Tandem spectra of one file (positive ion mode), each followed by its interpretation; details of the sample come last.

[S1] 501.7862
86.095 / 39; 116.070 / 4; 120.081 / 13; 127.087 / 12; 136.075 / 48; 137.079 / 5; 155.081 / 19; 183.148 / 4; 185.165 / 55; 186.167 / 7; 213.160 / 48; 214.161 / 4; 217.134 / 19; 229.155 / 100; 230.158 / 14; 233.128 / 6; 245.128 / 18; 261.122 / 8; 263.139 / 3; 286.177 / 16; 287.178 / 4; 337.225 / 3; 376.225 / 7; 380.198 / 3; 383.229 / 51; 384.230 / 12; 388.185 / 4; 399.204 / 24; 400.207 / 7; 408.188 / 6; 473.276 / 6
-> By mass alone: 120.081 C8H10N+, 86.095 C5H12N+. Commonly read as 86.095 (leucine or isoleucine immonium), though other structures fit. Formula: undetermined. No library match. RT 2.9 min.

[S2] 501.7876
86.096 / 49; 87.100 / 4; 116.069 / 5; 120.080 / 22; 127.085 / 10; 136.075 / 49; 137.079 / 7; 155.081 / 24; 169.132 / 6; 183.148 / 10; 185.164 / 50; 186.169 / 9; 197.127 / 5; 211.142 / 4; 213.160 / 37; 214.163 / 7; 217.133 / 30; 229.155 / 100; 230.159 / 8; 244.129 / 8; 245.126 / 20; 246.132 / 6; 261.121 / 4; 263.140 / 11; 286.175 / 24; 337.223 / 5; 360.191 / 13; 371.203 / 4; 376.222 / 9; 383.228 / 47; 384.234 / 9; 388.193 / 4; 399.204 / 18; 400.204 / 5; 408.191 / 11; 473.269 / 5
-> By mass alone: 116.069 C5H10NO2+, 86.096 C5H12N+. Commonly read as 86.096 (leucine or isoleucine immonium), though other structures fit. Formula: undetermined. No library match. RT 2.9 min.

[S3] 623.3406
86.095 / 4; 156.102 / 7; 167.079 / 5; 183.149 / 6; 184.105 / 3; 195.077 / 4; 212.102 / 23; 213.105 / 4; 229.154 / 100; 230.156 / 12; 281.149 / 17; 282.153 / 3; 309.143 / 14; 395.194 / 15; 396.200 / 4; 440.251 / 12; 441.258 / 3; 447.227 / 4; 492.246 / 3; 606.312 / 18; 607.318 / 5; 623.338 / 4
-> Likely formula C29H46N6O9 ([M+H]+, ion C29H47N6O9+). RT 2.9 min.
Peaks:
  m/z 156.102 C8H14NO2+
  m/z 183.149 C10H19N2O+
  m/z 212.102 C9H14N3O3+
  m/z 229.154 C11H21N2O3+
  m/z 395.194 C18H27N4O6+
  m/z 606.312 C29H44N5O9+ (loss of NH3)
  m/z 623.338 C29H47N6O9+ (precursor)

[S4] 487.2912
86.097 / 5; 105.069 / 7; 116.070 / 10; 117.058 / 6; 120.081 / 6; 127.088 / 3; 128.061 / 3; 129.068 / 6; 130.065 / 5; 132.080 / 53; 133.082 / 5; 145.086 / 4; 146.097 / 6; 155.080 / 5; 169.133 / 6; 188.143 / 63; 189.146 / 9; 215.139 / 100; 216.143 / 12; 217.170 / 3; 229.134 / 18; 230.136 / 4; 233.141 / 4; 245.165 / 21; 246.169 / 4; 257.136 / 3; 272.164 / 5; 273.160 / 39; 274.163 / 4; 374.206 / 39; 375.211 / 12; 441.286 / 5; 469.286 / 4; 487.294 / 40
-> Likely formula C26H38N4O5 ([M+H]+, ion C26H39N4O5+). RT 2.9 min.
Peaks:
  m/z 86.097 C5H12N+
  m/z 105.069 C8H9+
  m/z 116.070 C5H10NO2+
  m/z 120.081 C8H10N+
  m/z 129.068 C10H9+
  m/z 130.065 C9H8N+
  m/z 132.080 C9H10N+
  m/z 145.086 C7H13O3+
  m/z 146.097 C10H12N+
  m/z 155.080 C7H11N2O2+
  m/z 169.133 C9H17N2O+
  m/z 188.143 C13H18N+
  m/z 215.139 C10H19N2O3+
  m/z 229.134 C14H17N2O+
  m/z 245.165 C15H21N2O+
  m/z 272.164 C17H22NO2+
  m/z 273.160 C16H21N2O2+
  m/z 374.206 C20H28N3O4+
  m/z 441.286 C25H37N4O3+ (loss of CH2O2)
  m/z 487.294 C26H39N4O5+ (precursor)

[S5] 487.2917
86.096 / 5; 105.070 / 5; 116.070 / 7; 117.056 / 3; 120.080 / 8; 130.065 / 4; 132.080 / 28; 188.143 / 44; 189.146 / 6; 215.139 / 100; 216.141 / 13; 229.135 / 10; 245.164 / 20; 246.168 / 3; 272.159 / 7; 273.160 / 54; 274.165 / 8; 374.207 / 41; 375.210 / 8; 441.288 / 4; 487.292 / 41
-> Likely formula C26H38N4O5 ([M+H]+, ion C26H39N4O5+). RT 3.0 min.
Peaks:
  m/z 86.096 C5H12N+
  m/z 105.070 C8H9+
  m/z 116.070 C5H10NO2+
  m/z 120.080 C8H10N+
  m/z 132.080 C9H10N+
  m/z 188.143 C13H18N+
  m/z 215.139 C10H19N2O3+
  m/z 229.135 C14H17N2O+
  m/z 245.164 C15H21N2O+
  m/z 272.159 C12H22N3O4+
  m/z 273.160 C16H21N2O2+
  m/z 487.292 C26H39N4O5+ (precursor)

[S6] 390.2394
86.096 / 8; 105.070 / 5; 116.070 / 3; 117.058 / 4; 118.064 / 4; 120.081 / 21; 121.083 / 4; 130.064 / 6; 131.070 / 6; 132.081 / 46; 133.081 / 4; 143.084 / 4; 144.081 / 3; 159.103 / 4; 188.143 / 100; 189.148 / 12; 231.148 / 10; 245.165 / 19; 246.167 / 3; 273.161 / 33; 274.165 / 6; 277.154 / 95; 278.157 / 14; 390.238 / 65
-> Best ion formula, uncertain: C21H32N3O4+. RT 3.0 min.
Peaks:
  m/z 86.096 C5H12N+
  m/z 105.070 C8H9+
  m/z 120.081 C8H10N+
  m/z 130.064 C9H8N+
  m/z 131.070 C6H11O3+
  m/z 132.081 C9H10N+
  m/z 143.084 C11H11+
  m/z 188.143 C13H18N+
  m/z 231.148 C14H19N2O+
  m/z 245.165 C15H21N2O+
  m/z 273.161 C16H21N2O2+
  m/z 277.154 C15H21N2O3+
  m/z 390.238 C21H32N3O4+ (precursor)

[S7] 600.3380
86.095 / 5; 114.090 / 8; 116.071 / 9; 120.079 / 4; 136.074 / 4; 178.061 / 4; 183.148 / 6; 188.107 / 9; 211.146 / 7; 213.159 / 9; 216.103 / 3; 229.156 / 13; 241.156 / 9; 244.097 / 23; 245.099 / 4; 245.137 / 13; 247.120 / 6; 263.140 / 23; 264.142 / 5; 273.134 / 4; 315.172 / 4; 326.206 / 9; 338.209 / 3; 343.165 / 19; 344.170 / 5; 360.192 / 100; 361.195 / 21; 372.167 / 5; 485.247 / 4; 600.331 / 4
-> Likely formula C31H45N5O7 ([M+H]+, ion C31H46N5O7+). A better scan would help confirm this. RT 3.0 min.
Peaks:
  m/z 86.095 C5H12N+
  m/z 116.071 C5H10NO2+
  m/z 183.148 C10H19N2O+
  m/z 188.107 C12H14NO+
  m/z 211.146 C16H19+
  m/z 213.159 C11H21N2O2+
  m/z 229.156 C11H21N2O3+
  m/z 244.097 C14H14NO3+
  m/z 343.165 C19H23N2O4+
  m/z 372.167 C18H22N5O4+
  m/z 600.331 C31H46N5O7+ (precursor)

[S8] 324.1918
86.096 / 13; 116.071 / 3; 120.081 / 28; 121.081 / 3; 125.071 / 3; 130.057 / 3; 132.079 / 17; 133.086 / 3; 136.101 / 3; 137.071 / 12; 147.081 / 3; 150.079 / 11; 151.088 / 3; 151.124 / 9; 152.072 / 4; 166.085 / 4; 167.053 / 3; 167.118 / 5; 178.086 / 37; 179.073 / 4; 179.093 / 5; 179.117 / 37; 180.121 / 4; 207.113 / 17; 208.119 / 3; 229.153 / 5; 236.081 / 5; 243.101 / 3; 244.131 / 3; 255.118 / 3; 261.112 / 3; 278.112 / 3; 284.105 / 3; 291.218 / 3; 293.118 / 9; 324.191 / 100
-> Best ion formula, uncertain: C16H26N3O4+. RT 3.0 min.
Peaks:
  m/z 86.096 C5H12N+
  m/z 116.071 C5H10NO2+
  m/z 120.081 C8H10N+
  m/z 125.071 C6H9N2O+
  m/z 132.079 C9H10N+
  m/z 137.071 C7H9N2O+
  m/z 147.081 C10H11O+
  m/z 151.088 C8H11N2O+
  m/z 151.124 C9H15N2+
  m/z 152.072 C8H10NO2+
  m/z 166.085 C9H12NO2+
  m/z 167.118 C9H15N2O+
  m/z 178.086 C10H12NO2+
  m/z 179.117 C10H15N2O+
  m/z 207.113 C11H15N2O2+
  m/z 229.153 C11H21N2O3+ (loss of C5H5NO)
  m/z 324.191 C16H26N3O4+ (precursor)

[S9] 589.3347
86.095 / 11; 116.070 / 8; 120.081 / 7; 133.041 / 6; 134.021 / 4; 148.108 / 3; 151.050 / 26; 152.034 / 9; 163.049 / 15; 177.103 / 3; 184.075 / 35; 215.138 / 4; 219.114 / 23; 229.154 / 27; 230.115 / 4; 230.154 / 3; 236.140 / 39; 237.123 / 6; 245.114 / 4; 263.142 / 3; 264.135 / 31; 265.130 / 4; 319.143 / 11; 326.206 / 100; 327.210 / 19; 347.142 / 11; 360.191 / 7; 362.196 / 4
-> By mass alone: 116.070 C5H10NO2+, 86.095 C5H12N+. Formula: undetermined. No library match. RT 3.0 min.

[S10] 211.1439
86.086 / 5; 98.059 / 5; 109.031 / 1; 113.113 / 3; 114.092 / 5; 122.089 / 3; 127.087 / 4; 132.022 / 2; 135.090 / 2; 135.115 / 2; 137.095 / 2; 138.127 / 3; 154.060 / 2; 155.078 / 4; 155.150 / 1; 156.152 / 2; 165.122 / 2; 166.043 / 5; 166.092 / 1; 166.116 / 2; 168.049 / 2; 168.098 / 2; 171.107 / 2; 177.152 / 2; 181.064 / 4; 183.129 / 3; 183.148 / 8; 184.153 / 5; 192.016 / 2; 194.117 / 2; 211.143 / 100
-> [M+H]+ of C11H18N2O2; a weak lead is Cyclo(proline-leucine), CC(C)CC1NC(=O)C2CCCN2C1=O or something close to it. RT 3.0 min.

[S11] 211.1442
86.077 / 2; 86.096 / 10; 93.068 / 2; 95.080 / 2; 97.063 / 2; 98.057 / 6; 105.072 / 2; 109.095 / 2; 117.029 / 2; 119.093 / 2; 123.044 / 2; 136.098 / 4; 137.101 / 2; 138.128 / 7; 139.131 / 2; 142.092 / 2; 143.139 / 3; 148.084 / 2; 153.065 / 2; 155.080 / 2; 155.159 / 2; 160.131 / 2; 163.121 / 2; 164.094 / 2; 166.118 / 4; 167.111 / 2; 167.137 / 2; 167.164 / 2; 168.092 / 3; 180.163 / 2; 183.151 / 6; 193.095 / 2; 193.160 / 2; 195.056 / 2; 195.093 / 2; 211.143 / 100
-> Best ion formula, uncertain: C11H19N2O2+. RT 3.1 min.

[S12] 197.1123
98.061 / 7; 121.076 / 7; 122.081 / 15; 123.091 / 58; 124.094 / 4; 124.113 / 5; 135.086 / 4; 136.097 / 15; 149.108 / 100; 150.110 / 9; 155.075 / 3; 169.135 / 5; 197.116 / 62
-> Precursor loses CH4S to 149.108, C2H5NO2 to 122.081. By mass alone: 124.113 C8H14N+. Formula: undetermined. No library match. RT 3.1 min.

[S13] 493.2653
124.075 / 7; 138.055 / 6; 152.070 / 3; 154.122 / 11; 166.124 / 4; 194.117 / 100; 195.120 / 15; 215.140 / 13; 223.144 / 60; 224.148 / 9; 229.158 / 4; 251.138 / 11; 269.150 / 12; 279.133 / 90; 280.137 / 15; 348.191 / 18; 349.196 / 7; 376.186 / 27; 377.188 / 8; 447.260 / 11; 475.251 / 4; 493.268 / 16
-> Likely formula C24H36N4O7 ([M+H]+, ion C24H37N4O7+). RT 3.1 min.
Peaks:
  m/z 124.075 C7H10NO+
  m/z 138.055 C7H8NO2+
  m/z 154.122 C9H16NO+
  m/z 194.117 C11H16NO2+
  m/z 215.140 C10H19N2O3+
  m/z 223.144 C12H19N2O2+
  m/z 251.138 C13H19N2O3+
  m/z 269.150 C13H21N2O4+
  m/z 279.133 C14H19N2O4+
  m/z 348.191 C18H26N3O4+
  m/z 376.186 C19H26N3O5+
  m/z 447.260 C23H35N4O5+ (loss of CH2O2)
  m/z 493.268 C24H37N4O7+ (precursor)

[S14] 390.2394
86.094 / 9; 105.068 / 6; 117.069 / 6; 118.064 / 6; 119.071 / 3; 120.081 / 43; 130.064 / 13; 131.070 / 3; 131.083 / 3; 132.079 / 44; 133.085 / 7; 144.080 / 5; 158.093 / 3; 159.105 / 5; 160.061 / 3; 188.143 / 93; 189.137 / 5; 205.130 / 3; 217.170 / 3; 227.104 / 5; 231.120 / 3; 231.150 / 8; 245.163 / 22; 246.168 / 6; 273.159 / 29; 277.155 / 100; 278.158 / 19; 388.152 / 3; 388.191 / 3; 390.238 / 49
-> Best ion formula, uncertain: C21H32N3O4+. RT 3.1 min.
Peaks:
  m/z 105.068 C8H9+
  m/z 117.069 C9H9+
  m/z 118.064 C8H8N+
  m/z 120.081 C8H10N+
  m/z 130.064 C9H8N+
  m/z 132.079 C9H10N+
  m/z 144.080 C10H10N+
  m/z 188.143 C13H18N+
  m/z 189.137 C12H17N2+
  m/z 227.104 C10H15N2O4+
  m/z 231.150 C14H19N2O+
  m/z 245.163 C15H21N2O+
  m/z 273.159 C16H21N2O2+
  m/z 277.155 C15H21N2O3+
  m/z 390.238 C21H32N3O4+ (precursor)

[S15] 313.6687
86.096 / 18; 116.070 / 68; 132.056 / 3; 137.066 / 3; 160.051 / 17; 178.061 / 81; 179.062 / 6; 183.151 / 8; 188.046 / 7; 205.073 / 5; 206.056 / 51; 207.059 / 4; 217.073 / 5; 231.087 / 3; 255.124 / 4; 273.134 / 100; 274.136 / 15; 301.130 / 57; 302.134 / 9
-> By mass alone: 86.096 C5H12N+. Commonly read as 86.096 (leucine or isoleucine immonium), though other structures fit. Formula: undetermined. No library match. RT 3.2 min.

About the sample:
Source: Escherichia coli
Instrument: maXis 4G
Study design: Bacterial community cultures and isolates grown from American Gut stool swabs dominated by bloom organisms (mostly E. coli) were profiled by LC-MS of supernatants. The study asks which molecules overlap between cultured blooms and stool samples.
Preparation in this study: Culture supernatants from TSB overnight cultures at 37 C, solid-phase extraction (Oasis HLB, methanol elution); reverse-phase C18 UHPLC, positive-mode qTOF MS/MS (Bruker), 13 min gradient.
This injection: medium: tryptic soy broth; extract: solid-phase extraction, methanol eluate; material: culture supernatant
Dataset: AMG Bloom Attack
Keywords: bacteria, cultures, bloom
